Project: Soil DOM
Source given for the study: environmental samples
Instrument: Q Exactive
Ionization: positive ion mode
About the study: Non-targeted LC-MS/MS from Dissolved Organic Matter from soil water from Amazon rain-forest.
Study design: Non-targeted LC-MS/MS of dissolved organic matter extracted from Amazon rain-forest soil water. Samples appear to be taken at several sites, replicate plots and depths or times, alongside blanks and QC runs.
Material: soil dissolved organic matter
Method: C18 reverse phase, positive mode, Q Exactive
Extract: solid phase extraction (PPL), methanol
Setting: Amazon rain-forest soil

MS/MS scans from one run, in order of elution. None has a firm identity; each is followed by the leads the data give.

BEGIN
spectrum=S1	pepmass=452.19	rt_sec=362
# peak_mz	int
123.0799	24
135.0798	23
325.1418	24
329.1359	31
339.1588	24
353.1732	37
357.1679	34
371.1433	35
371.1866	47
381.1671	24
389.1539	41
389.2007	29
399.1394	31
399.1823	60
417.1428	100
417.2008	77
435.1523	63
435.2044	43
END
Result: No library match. No confident formula. By mass alone: 135.0798 C9H11O+, 123.0799 C8H11O+.

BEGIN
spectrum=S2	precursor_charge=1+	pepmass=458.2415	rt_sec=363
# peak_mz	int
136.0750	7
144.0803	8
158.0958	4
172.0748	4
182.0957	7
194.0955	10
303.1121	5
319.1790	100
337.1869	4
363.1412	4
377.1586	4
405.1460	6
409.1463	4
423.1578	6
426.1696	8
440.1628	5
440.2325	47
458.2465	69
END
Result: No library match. No confident formula. By mass alone: 144.0803 C10H10N+, 136.0750 C8H10NO+.

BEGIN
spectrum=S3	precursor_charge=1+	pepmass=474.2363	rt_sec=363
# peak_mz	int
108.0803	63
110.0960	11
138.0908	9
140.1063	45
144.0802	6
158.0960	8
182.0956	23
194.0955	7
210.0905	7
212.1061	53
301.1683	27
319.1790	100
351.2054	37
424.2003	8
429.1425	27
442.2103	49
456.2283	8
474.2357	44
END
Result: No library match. No confident formula. By mass alone: 158.0960 C11H12N+, 144.0802 C10H10N+, 140.1063 C8H14NO+, 138.0908 C8H12NO+, 110.0960 C7H12N+, 108.0803 C7H10N+.

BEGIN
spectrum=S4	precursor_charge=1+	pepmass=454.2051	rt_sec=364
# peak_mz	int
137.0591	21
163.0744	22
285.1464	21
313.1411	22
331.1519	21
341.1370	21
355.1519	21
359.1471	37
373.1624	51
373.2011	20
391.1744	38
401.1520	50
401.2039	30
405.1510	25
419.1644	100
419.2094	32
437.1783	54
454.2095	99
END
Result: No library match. No confident formula. By mass alone: 137.0591 C8H9O2+.

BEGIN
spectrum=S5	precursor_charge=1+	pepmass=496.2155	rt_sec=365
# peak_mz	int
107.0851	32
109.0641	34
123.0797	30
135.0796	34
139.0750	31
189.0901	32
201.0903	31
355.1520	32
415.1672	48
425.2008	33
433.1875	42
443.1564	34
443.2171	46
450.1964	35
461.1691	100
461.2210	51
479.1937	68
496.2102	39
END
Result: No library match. No confident formula. By mass alone: 139.0750 C8H11O2+, 135.0796 C9H11O+, 123.0797 C8H11O+, 109.0641 C7H9O+, 107.0851 C8H11+.

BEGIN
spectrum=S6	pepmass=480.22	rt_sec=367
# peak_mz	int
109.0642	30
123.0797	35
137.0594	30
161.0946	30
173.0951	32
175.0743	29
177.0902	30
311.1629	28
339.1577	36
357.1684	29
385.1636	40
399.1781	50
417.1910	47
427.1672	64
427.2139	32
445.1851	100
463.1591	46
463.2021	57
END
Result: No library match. No confident formula. By mass alone: 137.0594 C8H9O2+, 123.0797 C8H11O+, 109.0642 C7H9O+.

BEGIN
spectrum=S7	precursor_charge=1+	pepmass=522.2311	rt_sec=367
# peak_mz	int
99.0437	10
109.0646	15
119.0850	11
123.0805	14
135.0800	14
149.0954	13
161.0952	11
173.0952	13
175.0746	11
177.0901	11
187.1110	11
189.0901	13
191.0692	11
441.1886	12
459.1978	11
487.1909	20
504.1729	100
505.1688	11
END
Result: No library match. No confident formula. By mass alone: 149.0954 C10H13O+, 135.0800 C9H11O+, 119.0850 C9H11+, 109.0646 C7H9O+, 99.0437 C5H7O2+.

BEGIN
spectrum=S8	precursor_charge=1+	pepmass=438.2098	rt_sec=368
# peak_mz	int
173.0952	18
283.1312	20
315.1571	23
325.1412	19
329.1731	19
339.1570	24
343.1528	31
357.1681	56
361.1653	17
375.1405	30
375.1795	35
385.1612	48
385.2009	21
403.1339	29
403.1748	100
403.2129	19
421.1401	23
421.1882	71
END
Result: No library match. No confident formula.

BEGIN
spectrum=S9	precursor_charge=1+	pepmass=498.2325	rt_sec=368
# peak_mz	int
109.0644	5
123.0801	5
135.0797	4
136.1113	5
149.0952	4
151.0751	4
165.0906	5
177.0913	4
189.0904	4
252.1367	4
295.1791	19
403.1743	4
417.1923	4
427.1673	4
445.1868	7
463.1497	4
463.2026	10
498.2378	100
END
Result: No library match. No confident formula. By mass alone: 165.0906 C10H13O2+, 151.0751 C9H11O2+, 149.0952 C10H13O+, 136.1113 C9H14N+, 135.0797 C9H11O+, 123.0801 C8H11O+, 109.0644 C7H9O+.

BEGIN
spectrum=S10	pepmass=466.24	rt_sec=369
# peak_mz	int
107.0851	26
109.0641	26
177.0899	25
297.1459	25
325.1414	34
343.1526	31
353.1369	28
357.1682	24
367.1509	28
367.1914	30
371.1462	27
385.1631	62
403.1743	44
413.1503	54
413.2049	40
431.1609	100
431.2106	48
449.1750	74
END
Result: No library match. No confident formula. By mass alone: 109.0641 C7H9O+, 107.0851 C8H11+.

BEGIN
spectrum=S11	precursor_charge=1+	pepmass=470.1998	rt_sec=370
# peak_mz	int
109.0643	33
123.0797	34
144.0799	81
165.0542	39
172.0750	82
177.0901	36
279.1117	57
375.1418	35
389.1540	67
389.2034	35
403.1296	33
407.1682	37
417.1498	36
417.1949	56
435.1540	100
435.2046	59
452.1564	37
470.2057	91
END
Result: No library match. No confident formula. By mass alone: 144.0799 C10H10N+, 123.0797 C8H11O+, 109.0643 C7H9O+.

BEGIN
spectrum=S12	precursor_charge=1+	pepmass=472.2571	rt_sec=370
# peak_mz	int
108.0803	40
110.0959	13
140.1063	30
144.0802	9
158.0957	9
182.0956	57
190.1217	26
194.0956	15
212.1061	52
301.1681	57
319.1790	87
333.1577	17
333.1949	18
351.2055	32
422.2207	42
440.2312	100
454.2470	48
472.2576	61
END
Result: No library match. No confident formula. By mass alone: 158.0957 C11H12N+, 144.0802 C10H10N+, 140.1063 C8H14NO+, 110.0959 C7H12N+, 108.0803 C7H10N+.

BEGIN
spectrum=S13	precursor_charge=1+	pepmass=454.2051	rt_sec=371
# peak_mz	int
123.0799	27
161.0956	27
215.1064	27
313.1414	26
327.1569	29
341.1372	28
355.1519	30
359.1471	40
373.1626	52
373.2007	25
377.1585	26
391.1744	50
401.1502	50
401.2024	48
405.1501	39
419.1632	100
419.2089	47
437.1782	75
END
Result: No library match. No confident formula. By mass alone: 123.0799 C8H11O+.

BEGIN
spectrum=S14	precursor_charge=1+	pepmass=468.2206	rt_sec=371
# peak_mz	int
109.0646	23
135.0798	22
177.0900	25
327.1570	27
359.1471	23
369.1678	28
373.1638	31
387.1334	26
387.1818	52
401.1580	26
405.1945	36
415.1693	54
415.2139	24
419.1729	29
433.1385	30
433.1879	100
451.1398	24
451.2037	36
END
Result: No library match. No confident formula. By mass alone: 135.0798 C9H11O+, 109.0646 C7H9O+.

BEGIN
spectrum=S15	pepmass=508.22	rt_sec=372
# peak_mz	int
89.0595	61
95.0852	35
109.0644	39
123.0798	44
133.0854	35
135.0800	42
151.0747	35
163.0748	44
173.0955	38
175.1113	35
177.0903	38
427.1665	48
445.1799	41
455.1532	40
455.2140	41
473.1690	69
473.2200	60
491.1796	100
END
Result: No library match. No confident formula. By mass alone: 151.0747 C9H11O2+, 135.0800 C9H11O+, 133.0854 C6H13O3+, 123.0798 C8H11O+, 109.0644 C7H9O+, 95.0852 C7H11+, 89.0595 C4H9O2+. Commonly read as 133.0854 (polyethylene glycol unit), 89.0595 (polyethylene glycol unit), though other structures fit.

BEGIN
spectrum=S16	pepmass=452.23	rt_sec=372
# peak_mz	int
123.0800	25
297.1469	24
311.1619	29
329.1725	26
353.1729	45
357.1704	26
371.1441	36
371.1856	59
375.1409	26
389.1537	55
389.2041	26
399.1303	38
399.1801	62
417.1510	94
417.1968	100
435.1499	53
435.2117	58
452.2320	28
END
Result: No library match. No confident formula. By mass alone: 123.0800 C8H11O+.

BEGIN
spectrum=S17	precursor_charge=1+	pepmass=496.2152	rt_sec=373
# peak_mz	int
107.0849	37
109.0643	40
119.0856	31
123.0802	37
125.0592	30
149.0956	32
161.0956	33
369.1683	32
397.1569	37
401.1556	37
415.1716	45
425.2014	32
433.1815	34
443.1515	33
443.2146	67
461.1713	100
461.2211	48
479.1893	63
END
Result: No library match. No confident formula. By mass alone: 149.0956 C10H13O+, 125.0592 C7H9O2+, 123.0802 C8H11O+, 109.0643 C7H9O+, 107.0849 C8H11+.

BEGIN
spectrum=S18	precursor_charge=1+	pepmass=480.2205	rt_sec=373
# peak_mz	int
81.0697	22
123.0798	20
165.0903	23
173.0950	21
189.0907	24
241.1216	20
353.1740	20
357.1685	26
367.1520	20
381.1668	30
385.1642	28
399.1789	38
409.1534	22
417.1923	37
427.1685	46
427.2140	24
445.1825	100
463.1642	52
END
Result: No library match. No confident formula. By mass alone: 173.0950 C12H13O+, 165.0903 C10H13O2+, 123.0798 C8H11O+, 81.0697 C6H9+.

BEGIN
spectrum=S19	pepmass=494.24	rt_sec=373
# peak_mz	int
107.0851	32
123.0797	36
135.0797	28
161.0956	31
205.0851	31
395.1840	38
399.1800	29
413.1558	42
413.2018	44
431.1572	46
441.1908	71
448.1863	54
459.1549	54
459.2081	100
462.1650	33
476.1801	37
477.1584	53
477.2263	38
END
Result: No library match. No confident formula. By mass alone: 135.0797 C9H11O+, 123.0797 C8H11O+, 107.0851 C8H11+.

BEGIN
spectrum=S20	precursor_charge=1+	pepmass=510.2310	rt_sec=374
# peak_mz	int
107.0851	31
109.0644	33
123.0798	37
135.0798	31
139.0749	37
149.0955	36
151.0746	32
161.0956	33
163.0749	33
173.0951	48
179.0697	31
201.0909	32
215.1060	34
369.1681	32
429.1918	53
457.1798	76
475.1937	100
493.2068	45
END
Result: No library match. No confident formula. By mass alone: 149.0955 C10H13O+, 139.0749 C8H11O2+, 135.0798 C9H11O+, 123.0798 C8H11O+, 109.0644 C7H9O+, 107.0851 C8H11+.

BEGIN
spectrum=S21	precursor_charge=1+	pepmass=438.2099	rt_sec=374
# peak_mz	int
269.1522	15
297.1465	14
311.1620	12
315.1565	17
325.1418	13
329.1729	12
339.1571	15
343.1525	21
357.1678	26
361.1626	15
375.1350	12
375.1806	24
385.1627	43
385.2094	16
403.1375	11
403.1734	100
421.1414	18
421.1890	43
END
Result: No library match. No confident formula.

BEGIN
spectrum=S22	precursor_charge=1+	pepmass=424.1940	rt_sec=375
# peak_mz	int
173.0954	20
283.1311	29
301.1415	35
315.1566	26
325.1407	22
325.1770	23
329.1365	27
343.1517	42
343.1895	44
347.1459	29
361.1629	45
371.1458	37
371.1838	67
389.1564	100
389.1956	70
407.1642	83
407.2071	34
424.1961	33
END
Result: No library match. No confident formula.

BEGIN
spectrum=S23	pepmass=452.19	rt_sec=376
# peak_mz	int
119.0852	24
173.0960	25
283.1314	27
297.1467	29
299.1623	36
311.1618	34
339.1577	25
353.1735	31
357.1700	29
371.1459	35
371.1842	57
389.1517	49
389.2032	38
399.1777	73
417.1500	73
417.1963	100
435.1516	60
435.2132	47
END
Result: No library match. No confident formula. By mass alone: 119.0852 C9H11+.

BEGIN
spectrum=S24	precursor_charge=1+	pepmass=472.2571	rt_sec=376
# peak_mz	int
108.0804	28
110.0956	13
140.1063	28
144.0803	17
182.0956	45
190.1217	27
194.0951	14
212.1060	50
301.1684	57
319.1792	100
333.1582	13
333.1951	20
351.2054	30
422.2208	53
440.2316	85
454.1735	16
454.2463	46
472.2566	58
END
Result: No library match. No confident formula. By mass alone: 144.0803 C10H10N+, 140.1063 C8H14NO+, 110.0956 C7H12N+, 108.0804 C7H10N+.

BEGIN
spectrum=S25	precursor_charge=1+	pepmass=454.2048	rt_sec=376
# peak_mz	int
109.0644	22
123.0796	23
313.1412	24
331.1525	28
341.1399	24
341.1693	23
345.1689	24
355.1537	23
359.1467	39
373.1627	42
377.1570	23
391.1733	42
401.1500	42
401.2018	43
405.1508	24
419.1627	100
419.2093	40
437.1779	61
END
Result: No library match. No confident formula. By mass alone: 123.0796 C8H11O+, 109.0644 C7H9O+.
